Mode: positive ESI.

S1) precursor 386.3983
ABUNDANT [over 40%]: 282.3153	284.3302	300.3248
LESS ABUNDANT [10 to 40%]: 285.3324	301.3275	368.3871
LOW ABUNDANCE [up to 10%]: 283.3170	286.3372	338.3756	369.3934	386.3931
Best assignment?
Tentative composition C24H52NO2+. Another ion of the same compound would help confirm this. Retention time: 9.4 min.

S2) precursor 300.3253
ABUNDANT [over 40%]: 254.2844 [C17H36N+ (loss of C2H6O)]
LESS ABUNDANT [10 to 40%]: 298.3397	300.3245 [precursor]
LOW ABUNDANCE [up to 10%]: 129.1485	133.0729	200.0934	210.1367	213.2435	218.1289	226.1050	239.0931	255.2828	282.2951	285.0229	298.3147
What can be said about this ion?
Likely formula C19H41NO ([M+H]+, ion C19H42NO+). Confidence 0.77. Retention time: 9.4 min.

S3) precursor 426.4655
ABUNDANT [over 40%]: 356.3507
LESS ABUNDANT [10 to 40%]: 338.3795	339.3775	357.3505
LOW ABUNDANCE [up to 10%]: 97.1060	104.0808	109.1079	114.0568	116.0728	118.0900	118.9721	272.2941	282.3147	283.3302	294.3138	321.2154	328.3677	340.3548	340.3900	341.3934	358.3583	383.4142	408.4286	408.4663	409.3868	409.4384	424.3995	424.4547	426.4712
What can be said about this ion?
Tentative composition C28H60NO+. This scan alone may not settle the call. Some main peaks are unassigned, so the spectrum may be mixed. Retention time: 9.5 min.

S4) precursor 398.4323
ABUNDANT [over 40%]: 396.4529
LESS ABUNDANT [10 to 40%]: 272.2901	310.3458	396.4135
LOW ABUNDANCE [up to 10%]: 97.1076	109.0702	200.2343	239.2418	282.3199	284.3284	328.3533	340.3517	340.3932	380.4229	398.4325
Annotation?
Tentative composition C26H56NO+. This scan alone may not settle the call. Some main peaks are unassigned, so the spectrum may be mixed. Retention time: 9.5 min.

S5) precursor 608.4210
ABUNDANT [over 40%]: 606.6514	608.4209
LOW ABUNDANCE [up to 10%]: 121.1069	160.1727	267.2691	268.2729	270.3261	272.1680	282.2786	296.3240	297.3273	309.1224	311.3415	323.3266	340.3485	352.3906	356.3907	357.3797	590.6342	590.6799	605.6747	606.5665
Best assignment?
Tentative composition C36H60NNaO3P+. Another ion of the same compound would help confirm this. Retention time: 9.7 min.

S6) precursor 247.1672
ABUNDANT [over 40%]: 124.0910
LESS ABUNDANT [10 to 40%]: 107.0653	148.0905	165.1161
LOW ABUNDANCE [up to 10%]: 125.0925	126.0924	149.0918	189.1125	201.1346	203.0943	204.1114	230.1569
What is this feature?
The ion is C12H19N6+. This scan alone may not settle the call. Some main peaks are unassigned, so the spectrum may be mixed. Retention time: 9.7 min.

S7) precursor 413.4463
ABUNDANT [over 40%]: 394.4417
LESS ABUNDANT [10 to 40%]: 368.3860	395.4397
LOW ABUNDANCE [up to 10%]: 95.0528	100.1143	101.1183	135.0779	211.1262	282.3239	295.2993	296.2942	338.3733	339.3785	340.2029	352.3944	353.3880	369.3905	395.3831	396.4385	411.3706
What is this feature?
Tentative composition C26H57N2O+. Another ion of the same compound would help confirm this. Some main peaks are unassigned, so the spectrum may be mixed. Retention time: 9.7 min.

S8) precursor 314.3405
ABUNDANT [over 40%]: 282.3153 [C19H40N+ (loss of CH4O)]
LESS ABUNDANT [10 to 40%]: 198.2221 [C13H28N+ (loss of C7H16O)]	226.2527 [C15H32N+ (loss of C5H12O)]	244.2619	283.3166
LOW ABUNDANCE [up to 10%]: 114.1305	119.0928	128.1508	135.0875	142.1643	170.1968	184.2062 [C12H26N+ (loss of C8H18O)]	186.2327	189.1256	227.2589	229.1040	235.0492	254.2764	268.3038	269.3077	312.3272	312.3672	314.3427 [precursor]
What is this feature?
Tentative composition C20H44NO+. This scan alone may not settle the call. Confidence 0.78. Retention time: 9.8 min.

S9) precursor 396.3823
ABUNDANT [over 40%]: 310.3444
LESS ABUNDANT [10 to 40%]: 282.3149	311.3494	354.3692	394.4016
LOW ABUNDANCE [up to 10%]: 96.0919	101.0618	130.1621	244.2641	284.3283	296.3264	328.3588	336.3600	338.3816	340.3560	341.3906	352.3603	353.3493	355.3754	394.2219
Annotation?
Tentative composition C25H50NO2+. This scan alone may not settle the call. Retention time: 9.8 min.

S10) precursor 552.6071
ABUNDANT [over 40%]: 296.3314 [C20H42N+]	550.6133	552.6124 [precursor]
LESS ABUNDANT [10 to 40%]: 297.3317	356.3853
LOW ABUNDANCE [up to 10%]: 267.2694 [C18H35O+]	282.3143	283.3157	284.3283	297.2779	298.3223	298.3445	300.3237	534.5991 [C37H76N+ (loss of H2O)]	535.6094	550.5326
Which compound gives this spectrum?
Tentative composition C37H78NO+. Confidence 0.63. Retention time: 9.9 min.

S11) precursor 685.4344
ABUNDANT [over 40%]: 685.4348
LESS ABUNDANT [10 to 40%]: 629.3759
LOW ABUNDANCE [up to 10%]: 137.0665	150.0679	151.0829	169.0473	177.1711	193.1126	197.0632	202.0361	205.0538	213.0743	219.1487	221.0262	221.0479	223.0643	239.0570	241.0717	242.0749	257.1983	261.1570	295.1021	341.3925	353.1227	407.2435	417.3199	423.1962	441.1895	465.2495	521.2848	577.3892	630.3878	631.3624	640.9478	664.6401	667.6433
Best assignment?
The ion is C42H63NaO4P+. Another ion of the same compound would help confirm this. Retention time: 9.9 min.

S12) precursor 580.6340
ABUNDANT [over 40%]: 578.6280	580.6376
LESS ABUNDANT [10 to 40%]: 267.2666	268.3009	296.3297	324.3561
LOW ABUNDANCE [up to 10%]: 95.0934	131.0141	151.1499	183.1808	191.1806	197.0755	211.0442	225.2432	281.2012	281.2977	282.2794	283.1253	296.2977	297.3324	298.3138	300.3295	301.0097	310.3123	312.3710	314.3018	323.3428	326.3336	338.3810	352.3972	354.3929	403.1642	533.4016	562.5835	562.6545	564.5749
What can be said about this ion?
Tentative composition C39H82NO+. This scan alone may not settle the call. Retention time: 10.0 min.

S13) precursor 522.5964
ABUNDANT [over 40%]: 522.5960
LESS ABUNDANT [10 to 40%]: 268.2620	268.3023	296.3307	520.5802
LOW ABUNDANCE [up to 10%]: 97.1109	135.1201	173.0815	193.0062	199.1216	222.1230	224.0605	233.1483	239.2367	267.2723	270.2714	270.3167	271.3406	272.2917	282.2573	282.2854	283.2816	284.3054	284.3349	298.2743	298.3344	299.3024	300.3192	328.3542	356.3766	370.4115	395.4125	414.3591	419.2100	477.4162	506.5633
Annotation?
The ion is C36H76N+. Retention time: 10.0 min.

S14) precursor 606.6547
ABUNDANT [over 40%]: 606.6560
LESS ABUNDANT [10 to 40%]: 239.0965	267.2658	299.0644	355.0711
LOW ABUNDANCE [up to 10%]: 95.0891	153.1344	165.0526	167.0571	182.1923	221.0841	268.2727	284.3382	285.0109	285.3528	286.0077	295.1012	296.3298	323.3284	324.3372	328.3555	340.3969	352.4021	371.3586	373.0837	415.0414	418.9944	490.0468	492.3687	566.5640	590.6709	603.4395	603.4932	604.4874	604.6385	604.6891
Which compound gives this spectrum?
Likely siloxane background ion. This scan alone may not settle the call. Confidence 0.93. Retention time: 10.0 min.

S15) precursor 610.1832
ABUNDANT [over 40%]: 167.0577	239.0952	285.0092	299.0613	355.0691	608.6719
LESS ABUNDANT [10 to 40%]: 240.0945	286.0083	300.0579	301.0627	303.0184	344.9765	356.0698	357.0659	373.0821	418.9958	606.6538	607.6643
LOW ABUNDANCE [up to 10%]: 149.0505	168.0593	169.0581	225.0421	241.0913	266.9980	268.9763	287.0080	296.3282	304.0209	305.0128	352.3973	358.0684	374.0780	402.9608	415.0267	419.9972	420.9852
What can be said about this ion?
Likely siloxane background ion. This scan alone may not settle the call. Confidence 0.93. Retention time: 10.1 min.

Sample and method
Mass spectrometer: maXis
Study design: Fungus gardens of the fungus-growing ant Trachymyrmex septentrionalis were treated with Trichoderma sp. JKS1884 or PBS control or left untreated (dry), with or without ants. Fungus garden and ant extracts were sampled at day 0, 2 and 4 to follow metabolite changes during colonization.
This injection: run type: blank
Project: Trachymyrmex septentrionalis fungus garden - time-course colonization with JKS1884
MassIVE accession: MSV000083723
